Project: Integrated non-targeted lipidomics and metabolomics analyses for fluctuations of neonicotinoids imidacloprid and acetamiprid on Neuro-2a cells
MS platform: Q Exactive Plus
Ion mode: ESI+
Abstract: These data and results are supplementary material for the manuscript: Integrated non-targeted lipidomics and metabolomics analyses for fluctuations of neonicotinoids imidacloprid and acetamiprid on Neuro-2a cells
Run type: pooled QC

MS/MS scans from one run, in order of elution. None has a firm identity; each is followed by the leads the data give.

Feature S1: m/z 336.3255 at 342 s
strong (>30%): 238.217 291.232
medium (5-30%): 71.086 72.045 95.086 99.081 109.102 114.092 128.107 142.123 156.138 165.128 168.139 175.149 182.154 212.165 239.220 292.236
Ion formula probably C22H42NO+. A better scan would help confirm this. (p = 0.61).
Peak assignments: 238.217 C15H28NO+ (loss of C7H14); 182.154 C11H20NO+; 175.149 C13H19+; 168.139 C10H18NO+; 165.128 C11H17O+; 156.138 C9H18NO+; 142.123 C8H16NO+; 128.107 C7H14NO+; 114.092 C6H12NO+; 109.102 C8H13+; 99.081 C6H11O+; 95.086 C7H11+; 72.045 C3H6NO+; 71.086 C5H11+

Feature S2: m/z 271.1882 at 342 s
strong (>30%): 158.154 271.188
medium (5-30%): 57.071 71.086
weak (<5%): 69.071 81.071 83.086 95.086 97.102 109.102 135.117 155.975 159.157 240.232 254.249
By mass alone: 71.086 C5H11+, 57.071 C4H9+.

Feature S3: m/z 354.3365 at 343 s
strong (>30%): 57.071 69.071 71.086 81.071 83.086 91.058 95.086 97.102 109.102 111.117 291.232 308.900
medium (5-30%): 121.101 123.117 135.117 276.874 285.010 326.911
Ion formula probably C22H44NO2+. Another ion of the same compound would help confirm this. (p = 0.69).
Peak assignments: 135.117 C10H15+; 123.117 C9H15+; 121.101 C9H13+; 111.117 C8H15+; 109.102 C8H13+; 97.102 C7H13+; 95.086 C7H11+; 83.086 C6H11+; 81.071 C6H9+; 71.086 C5H11+; 69.071 C5H9+; 57.071 C4H9+
